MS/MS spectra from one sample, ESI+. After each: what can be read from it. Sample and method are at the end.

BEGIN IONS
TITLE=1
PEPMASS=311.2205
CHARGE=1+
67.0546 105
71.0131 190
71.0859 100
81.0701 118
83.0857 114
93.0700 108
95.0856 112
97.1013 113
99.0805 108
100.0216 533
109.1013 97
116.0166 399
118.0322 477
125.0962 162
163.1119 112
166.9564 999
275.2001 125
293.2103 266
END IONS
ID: Ion formula C18H31O4+; adduct and structure open. A better scan would help confirm this. Some main peaks are unassigned, so the spectrum may be mixed. RT = 3.2 min

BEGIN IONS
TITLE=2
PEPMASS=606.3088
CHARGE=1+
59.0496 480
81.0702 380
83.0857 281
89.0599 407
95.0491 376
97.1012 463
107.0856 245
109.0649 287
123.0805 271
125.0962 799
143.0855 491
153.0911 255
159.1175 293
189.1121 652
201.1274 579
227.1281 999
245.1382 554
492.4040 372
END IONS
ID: Fragments with one fitting formula: 159.1175 C12H15+, 143.0855 C11H11+, 125.0962 C8H13O+, 123.0805 C8H11O+, 109.0649 C7H9O+, 107.0856 C8H11+, 97.1012 C7H13+, 95.0491 C6H7O+, 89.0599 C4H9O2+, 83.0857 C6H11+, 81.0702 C6H9+, 59.0496 C3H7O+. Often a marker: 89.0599 (polyethylene glycol unit); isomers are possible. RT = 3.2 min

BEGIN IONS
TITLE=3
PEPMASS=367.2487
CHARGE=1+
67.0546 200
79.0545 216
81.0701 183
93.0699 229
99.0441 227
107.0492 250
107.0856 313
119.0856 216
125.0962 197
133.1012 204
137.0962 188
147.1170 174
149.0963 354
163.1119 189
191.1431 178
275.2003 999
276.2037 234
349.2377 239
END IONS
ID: Tentatively the lipid MG 18:4;O (C21H34O5, [M+H]+). RT = 3.2 min.
Peak assignments: 67.0546: C5H7+ | 79.0545: C6H7+ | 81.0701: C6H9+ | 93.0699: C7H9+ | 99.0441: C5H7O2+ | 107.0492: C7H7O+ | 107.0856: C8H11+ | 119.0856: C9H11+ | 125.0962: C8H13O+ | 133.1012: C10H13+ | 137.0962: C9H13O+ | 147.1170: C11H15+ | 149.0963: C10H13O+ | 163.1119: C11H15O+ | 191.1431: C13H19O+ | 275.2003: C18H27O2+ | 349.2377: C21H33O4+

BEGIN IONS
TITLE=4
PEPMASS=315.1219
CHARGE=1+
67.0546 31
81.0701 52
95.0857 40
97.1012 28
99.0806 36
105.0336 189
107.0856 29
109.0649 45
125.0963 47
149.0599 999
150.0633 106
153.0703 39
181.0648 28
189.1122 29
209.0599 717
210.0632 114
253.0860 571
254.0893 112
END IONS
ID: Tentatively Diethylene glycol dibenzoate, O=C(OCCOCCOC(=O)c1ccccc1)c1ccccc1 or a related isomer (C18H18O5, [M+H]+). RT = 3.1 min.
Peak assignments: 81.0701: C6H9+ | 95.0857: C7H11+ | 105.0336: C7H5O+ | 109.0649: C7H9O+ | 125.0963: C8H13O+ | 149.0599: C9H9O2+ | 209.0599: C14H9O2+ | 253.0860: C16H13O3+

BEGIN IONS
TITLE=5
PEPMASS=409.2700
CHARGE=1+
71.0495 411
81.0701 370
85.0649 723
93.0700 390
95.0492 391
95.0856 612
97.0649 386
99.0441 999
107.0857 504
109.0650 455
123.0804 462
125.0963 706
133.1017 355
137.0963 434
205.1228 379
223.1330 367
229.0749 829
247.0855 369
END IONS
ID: Fragments with one fitting formula: 137.0963 C9H13O+, 133.1017 C10H13+, 125.0963 C8H13O+, 123.0804 C8H11O+, 109.0650 C7H9O+, 107.0857 C8H11+, 99.0441 C5H7O2+, 97.0649 C6H9O+, 95.0856 C7H11+, 95.0492 C6H7O+, 93.0700 C7H9+, 85.0649 C5H9O+, 81.0701 C6H9+, 71.0495 C4H7O+. RT = 3.1 min

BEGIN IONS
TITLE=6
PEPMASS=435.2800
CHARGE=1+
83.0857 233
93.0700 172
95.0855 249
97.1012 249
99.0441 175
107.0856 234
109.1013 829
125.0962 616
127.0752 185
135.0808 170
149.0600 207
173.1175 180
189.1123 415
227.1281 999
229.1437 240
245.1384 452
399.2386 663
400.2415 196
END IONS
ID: Fragments with one fitting formula: 173.1175 C9H17O3+, 135.0808 C9H11O+, 127.0752 C7H11O2+, 125.0962 C8H13O+, 109.1013 C8H13+, 107.0856 C8H11+, 99.0441 C5H7O2+, 97.1012 C7H13+, 95.0855 C7H11+, 93.0700 C7H9+, 83.0857 C6H11+. RT = 3.1 min

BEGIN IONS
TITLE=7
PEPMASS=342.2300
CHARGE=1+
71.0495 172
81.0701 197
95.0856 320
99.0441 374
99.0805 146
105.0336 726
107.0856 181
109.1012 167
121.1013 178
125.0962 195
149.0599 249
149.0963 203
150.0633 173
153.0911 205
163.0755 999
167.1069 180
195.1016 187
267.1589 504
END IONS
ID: Fragments with one fitting formula: 149.0963 C10H13O+, 125.0962 C8H13O+, 121.1013 C9H13+, 109.1012 C8H13+, 107.0856 C8H11+, 99.0805 C6H11O+, 99.0441 C5H7O2+, 95.0856 C7H11+, 81.0701 C6H9+, 71.0495 C4H7O+. RT = 3.1 min

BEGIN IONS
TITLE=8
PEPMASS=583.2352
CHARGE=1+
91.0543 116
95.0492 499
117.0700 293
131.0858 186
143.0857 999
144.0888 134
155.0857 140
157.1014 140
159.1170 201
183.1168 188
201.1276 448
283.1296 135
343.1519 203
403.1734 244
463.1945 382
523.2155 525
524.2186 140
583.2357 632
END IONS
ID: Ion formula probably C26H40NaO13+. RT = 3.2 min.
Peak assignments: 91.0543: C7H7+ | 95.0492: C6H7O+ | 117.0700: C9H9+ | 131.0858: C10H11+ | 143.0857: C11H11+ | 155.0857: C12H11+ | 157.1014: C12H13+ | 159.1170: C12H15+ | 183.1168: C14H15+ | 201.1276: C14H17O+ | 283.1296: C16H20NaO3+ | 343.1519: C18H24NaO5+ | 403.1734: C20H28NaO7+ | 523.2155: C24H36NaO11+ | 583.2357: precursor

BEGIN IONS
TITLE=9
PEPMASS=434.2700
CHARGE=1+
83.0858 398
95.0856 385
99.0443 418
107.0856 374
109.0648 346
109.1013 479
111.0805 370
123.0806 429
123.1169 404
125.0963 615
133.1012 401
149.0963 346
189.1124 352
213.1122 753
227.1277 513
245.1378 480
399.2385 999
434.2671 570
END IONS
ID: Fragments with one fitting formula: 149.0963 C10H13O+, 133.1012 C10H13+, 125.0963 C8H13O+, 123.1169 C9H15+, 123.0806 C8H11O+, 111.0805 C7H11O+, 109.1013 C8H13+, 109.0648 C7H9O+, 107.0856 C8H11+, 99.0443 C5H7O2+, 95.0856 C7H11+, 83.0858 C6H11+. RT = 3.2 min

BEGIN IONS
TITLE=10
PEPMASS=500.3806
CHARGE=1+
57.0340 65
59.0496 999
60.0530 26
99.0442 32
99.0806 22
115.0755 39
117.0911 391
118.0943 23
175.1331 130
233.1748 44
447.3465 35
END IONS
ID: [M+NH4]+ of C24H50O9, probably PPG (8), CC(O)COC(C)COC(C)COC(C)COC(C)COC(C)COC(C)COC(C)CO. Class: Organooxygen compounds. RT = 3.1 min.
Possible structures for C24H50O9 [M+NH4]+ (probability): PPG (8), CC(O)COC(C)COC(C)COC(C)COC(C)COC(C)COC(C)COC(C)CO: 72% | CC(O)COC(C)COC(C)COC(C)COCC(C)OCC(C)OCC(C)OCC(C)O: 6% | something else: 22%
Peak assignments: 57.0340: C3H5O+ | 59.0496: C3H7O+ | 117.0911: C6H13O2+ | 175.1331: C9H19O3+ | 233.1748: C12H25O4+

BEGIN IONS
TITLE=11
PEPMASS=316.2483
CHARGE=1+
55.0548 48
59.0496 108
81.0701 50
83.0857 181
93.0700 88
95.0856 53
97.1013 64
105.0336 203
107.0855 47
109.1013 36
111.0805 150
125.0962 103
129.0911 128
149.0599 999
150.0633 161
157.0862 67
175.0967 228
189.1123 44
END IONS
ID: Ion formula C17H34NO4+; adduct and structure open. A better scan would help confirm this. RT = 3.1 min.
Peak assignments: 55.0548: C4H7+ | 59.0496: C3H7O+ | 81.0701: C6H9+ | 83.0857: C6H11+ | 93.0700: C7H9+ | 95.0856: C7H11+ | 97.1013: C7H13+ | 105.0336: C7H5O+ | 107.0855: C8H11+ | 111.0805: C7H11O+ | 125.0962: C8H13O+ | 129.0911: C7H13O2+ | 149.0599: C9H9O2+ | 157.0862: C8H13O3+ | 175.0967: C8H15O4+ | 189.1123: C9H17O4+

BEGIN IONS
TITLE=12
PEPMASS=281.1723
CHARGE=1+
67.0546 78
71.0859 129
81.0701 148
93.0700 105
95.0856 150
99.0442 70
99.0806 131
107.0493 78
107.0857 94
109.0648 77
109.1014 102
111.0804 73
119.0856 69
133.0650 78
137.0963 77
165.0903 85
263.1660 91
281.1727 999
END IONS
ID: Ion C14H26NaO4+, likely [M+Na]+ of C14H26O4; structure open. A better scan would help confirm this. RT = 3.2 min.
Possible structures for C14H26O4 [M+Na]+ (probability): Tetradecanedioic acid, O=C(O)CCCCCCCCCCCCC(=O)O: 14% | something else: 86%
Peak assignments: 67.0546: C5H7+ | 71.0859: C5H11+ | 81.0701: C6H9+ | 93.0700: C7H9+ | 95.0856: C7H11+ | 99.0442: C5H7O2+ | 99.0806: C6H11O+ | 107.0493: C7H7O+ | 107.0857: C8H11+ | 109.0648: C7H9O+ | 109.1014: C8H13+ | 111.0804: C7H11O+ | 119.0856: C9H11+ | 133.0650: C9H9O+ | 137.0963: C9H13O+ | 281.1727: precursor

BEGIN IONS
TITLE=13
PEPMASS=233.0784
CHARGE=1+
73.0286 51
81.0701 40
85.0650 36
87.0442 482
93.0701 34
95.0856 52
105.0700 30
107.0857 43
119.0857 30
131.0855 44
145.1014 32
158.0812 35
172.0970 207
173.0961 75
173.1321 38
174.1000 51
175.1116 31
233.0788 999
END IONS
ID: Ion C11H14NaO4+, likely [M+Na]+ of C11H14O4; structure open. A better scan would help confirm this. RT = 3.1 min.
Peak assignments: 73.0286: C3H5O2+ | 81.0701: C6H9+ | 85.0650: C5H9O+ | 87.0442: C4H7O2+ | 93.0701: C7H9+ | 95.0856: C7H11+ | 105.0700: C8H9+ | 107.0857: C8H11+ | 119.0857: C9H11+ | 131.0855: C10H11+ | 233.0788: precursor

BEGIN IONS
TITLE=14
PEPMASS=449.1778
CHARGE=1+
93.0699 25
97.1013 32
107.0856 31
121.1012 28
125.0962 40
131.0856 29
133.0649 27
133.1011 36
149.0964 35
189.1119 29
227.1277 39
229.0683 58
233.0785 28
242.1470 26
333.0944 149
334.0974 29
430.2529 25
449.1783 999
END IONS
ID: Ion C21H30NaO9+, likely [M+Na]+ of C21H30O9; structure open. This ion alone may not settle the call. RT = 3.2 min.
Peak assignments: 93.0699: C7H9+ | 97.1013: C7H13+ | 107.0856: C8H11+ | 121.1012: C9H13+ | 125.0962: C8H13O+ | 131.0856: C10H11+ | 133.0649: C9H9O+ | 133.1011: C10H13+ | 149.0964: C10H13O+ | 189.1119: C9H17O4+ | 227.1277: C12H19O4+ | 229.0683: C8H14NaO6+ | 233.0785: C11H14NaO4+ | 333.0944: C15H18NaO7+ | 449.1783: precursor

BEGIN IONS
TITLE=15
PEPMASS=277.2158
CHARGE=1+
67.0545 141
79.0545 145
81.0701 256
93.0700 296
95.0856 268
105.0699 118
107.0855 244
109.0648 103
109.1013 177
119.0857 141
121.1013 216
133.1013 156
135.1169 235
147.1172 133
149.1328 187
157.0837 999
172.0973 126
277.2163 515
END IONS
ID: Ion formula C18H29O2+; adduct and structure open. Class: Fatty Acyls. RT = 3.1 min.
Peak assignments: 67.0545: C5H7+ | 79.0545: C6H7+ | 81.0701: C6H9+ | 93.0700: C7H9+ | 95.0856: C7H11+ | 105.0699: C8H9+ | 107.0855: C8H11+ | 109.0648: C7H9O+ | 109.1013: C8H13+ | 119.0857: C9H11+ | 121.1013: C9H13+ | 133.1013: C10H13+ | 135.1169: C10H15+ | 147.1172: C11H15+ | 149.1328: C11H17+ | 277.2163: precursor

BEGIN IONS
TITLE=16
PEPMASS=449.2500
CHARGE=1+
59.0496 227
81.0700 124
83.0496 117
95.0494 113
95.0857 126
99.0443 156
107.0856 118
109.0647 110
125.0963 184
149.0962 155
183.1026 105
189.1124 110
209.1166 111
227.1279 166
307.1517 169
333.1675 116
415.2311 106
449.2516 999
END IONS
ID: Ion C23H38NaO7+, likely [M+Na]+ of C23H38O7; structure open. A better scan would help confirm this. RT = 3.1 min.
Peak assignments: 59.0496: C3H7O+ | 81.0700: C6H9+ | 83.0496: C5H7O+ | 95.0494: C6H7O+ | 95.0857: C7H11+ | 99.0443: C5H7O2+ | 107.0856: C8H11+ | 109.0647: C7H9O+ | 125.0963: C8H13O+ | 149.0962: C10H13O+ | 183.1026: C10H15O3+ | 189.1124: C9H17O4+ | 209.1166: C12H17O3+ | 227.1279: C12H19O4+ | 307.1517: C15H24NaO5+ | 333.1675: C17H26NaO5+ | 449.2516: precursor

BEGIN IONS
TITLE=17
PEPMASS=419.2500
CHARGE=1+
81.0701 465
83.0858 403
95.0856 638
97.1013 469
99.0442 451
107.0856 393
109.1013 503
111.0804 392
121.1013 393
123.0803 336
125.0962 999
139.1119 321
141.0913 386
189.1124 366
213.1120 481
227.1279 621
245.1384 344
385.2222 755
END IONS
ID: Fragments with one fitting formula: 141.0913 C8H13O2+, 139.1119 C9H15O+, 125.0962 C8H13O+, 121.1013 C9H13+, 111.0804 C7H11O+, 109.1013 C8H13+, 107.0856 C8H11+, 99.0442 C5H7O2+, 97.1013 C7H13+, 95.0856 C7H11+, 83.0858 C6H11+, 81.0701 C6H9+. Ranked ion formulas (unconfirmed): C18H35N4O7+ (score 0.21, explains 100%). RT = 3.1 min

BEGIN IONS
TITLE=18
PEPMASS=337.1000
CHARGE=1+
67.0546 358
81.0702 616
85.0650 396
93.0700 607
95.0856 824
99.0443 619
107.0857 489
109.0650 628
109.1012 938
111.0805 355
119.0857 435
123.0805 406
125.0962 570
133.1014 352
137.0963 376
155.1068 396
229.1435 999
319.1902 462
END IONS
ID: Fragments with one fitting formula: 155.1068 C9H15O2+, 137.0963 C9H13O+, 133.1014 C10H13+, 125.0962 C8H13O+, 123.0805 C8H11O+, 119.0857 C9H11+, 111.0805 C7H11O+, 109.1012 C8H13+, 109.0650 C7H9O+, 107.0857 C8H11+, 99.0443 C5H7O2+, 95.0856 C7H11+, 93.0700 C7H9+, 85.0650 C5H9O+, 81.0702 C6H9+, 67.0546 C5H7+. RT = 3.1 min

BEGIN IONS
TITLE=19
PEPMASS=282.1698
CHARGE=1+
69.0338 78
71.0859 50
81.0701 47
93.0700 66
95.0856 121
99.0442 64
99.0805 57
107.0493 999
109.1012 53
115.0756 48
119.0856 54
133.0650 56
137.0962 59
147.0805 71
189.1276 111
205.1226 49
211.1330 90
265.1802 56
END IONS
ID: Ion C15H24NO4+, likely [M+NH4]+ of C15H20O4; structure open. RT = 3.1 min.
Peak assignments: 69.0338: C4H5O+ | 71.0859: C5H11+ | 81.0701: C6H9+ | 93.0700: C7H9+ | 95.0856: C7H11+ | 99.0442: C5H7O2+ | 99.0805: C6H11O+ | 107.0493: C7H7O+ | 109.1012: C8H13+ | 115.0756: C6H11O2+ | 119.0856: C9H11+ | 133.0650: C9H9O+ | 137.0962: C9H13O+ | 147.0805: C10H11O+ | 189.1276: C13H17O+ | 205.1226: C13H17O2+ | 211.1330: C12H19O3+

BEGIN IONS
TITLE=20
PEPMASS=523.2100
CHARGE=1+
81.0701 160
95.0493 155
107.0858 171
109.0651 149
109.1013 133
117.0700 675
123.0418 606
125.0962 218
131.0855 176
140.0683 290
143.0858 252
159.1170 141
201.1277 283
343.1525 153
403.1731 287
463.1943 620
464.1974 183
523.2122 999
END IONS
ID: Fragments with one fitting formula: 159.1170 C12H15+, 143.0858 C11H11+, 131.0855 C10H11+, 125.0962 C8H13O+, 117.0700 C9H9+, 109.1013 C8H13+, 109.0651 C7H9O+, 107.0858 C8H11+, 95.0493 C6H7O+, 81.0701 C6H9+. RT = 3.2 min

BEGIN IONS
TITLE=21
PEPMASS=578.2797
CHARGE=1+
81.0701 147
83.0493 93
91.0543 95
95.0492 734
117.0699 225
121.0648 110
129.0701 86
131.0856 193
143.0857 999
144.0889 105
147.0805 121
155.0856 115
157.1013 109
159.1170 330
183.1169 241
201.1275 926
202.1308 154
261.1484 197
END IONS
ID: Ion C26H44NO13+, likely [M+NH4]+ of C26H40O13; structure open. RT = 3.2 min.
Peak assignments: 81.0701: C6H9+ | 83.0493: C5H7O+ | 91.0543: C7H7+ | 95.0492: C6H7O+ | 117.0699: C9H9+ | 121.0648: C8H9O+ | 129.0701: C10H9+ | 131.0856: C10H11+ | 143.0857: C11H11+ | 147.0805: C10H11O+ | 155.0856: C12H11+ | 157.1013: C12H13+ | 159.1170: C12H15+ | 183.1169: C14H15+ | 201.1275: C14H17O+ | 261.1484: C16H21O3+

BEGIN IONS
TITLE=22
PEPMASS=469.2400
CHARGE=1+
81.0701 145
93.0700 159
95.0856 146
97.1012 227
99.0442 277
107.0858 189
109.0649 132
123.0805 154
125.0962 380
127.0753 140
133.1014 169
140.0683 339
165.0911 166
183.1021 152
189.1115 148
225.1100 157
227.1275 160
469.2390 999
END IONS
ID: Ion formula probably C22H38NaO9+. RT = 3.2 min.
Peak assignments: 81.0701: C6H9+ | 93.0700: C7H9+ | 95.0856: C7H11+ | 97.1012: C7H13+ | 99.0442: C5H7O2+ | 107.0858: C8H11+ | 109.0649: C7H9O+ | 123.0805: C8H11O+ | 125.0962: C8H13O+ | 127.0753: C7H11O2+ | 133.1014: C10H13+ | 165.0911: C10H13O2+ | 183.1021: C10H15O3+ | 189.1115: C9H17O4+ | 225.1100: C10H18NaO4+ | 227.1275: C12H19O4+ | 469.2390: precursor

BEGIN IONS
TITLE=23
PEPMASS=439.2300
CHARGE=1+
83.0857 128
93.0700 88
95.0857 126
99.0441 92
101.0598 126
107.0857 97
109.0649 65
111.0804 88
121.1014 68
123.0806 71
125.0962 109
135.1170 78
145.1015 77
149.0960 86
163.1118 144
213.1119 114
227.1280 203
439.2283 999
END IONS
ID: Ion C21H36NaO8+, likely [M+Na]+ of C21H36O8; structure open. A better scan would help confirm this. RT = 3.2 min.
Peak assignments: 83.0857: C6H11+ | 93.0700: C7H9+ | 95.0857: C7H11+ | 99.0441: C5H7O2+ | 101.0598: C5H9O2+ | 107.0857: C8H11+ | 109.0649: C7H9O+ | 111.0804: C7H11O+ | 121.1014: C9H13+ | 123.0806: C8H11O+ | 125.0962: C8H13O+ | 135.1170: C10H15+ | 145.1015: C11H13+ | 149.0960: C10H13O+ | 163.1118: C11H15O+ | 213.1119: C11H17O4+ | 227.1280: C12H19O4+ | 439.2283: precursor

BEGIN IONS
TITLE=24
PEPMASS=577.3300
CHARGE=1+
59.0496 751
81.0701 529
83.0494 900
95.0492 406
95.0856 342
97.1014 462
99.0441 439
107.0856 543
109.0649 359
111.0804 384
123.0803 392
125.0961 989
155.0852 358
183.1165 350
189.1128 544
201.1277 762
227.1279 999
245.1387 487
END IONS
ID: Fragments with one fitting formula: 155.0852 C12H11+, 125.0961 C8H13O+, 111.0804 C7H11O+, 109.0649 C7H9O+, 107.0856 C8H11+, 99.0441 C5H7O2+, 97.1014 C7H13+, 95.0856 C7H11+, 95.0492 C6H7O+, 83.0494 C5H7O+, 81.0701 C6H9+, 59.0496 C3H7O+. Ranked ion formulas (unconfirmed): C32H50O7P+ (score 0.21, explains 100%); C39H45O4+ (score 0.09, explains 95%). RT = 3.1 min

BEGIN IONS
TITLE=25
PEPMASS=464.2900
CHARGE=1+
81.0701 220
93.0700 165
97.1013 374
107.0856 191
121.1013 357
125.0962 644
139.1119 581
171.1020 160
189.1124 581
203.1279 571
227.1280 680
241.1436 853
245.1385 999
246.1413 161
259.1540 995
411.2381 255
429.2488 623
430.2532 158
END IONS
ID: Fragments with one fitting formula: 171.1020 C9H15O3+, 139.1119 C9H15O+, 125.0962 C8H13O+, 121.1013 C9H13+, 107.0856 C8H11+, 97.1013 C7H13+, 93.0700 C7H9+, 81.0701 C6H9+. RT = 3.1 min

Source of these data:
Sample origin: Homo sapiens
MS platform: Q Exactive
Study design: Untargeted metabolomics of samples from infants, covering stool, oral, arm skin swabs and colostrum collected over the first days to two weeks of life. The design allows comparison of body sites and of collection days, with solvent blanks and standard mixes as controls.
Time: day 3
Extract: ethanol-water (9:1)
Material: oral cavity swab
Method: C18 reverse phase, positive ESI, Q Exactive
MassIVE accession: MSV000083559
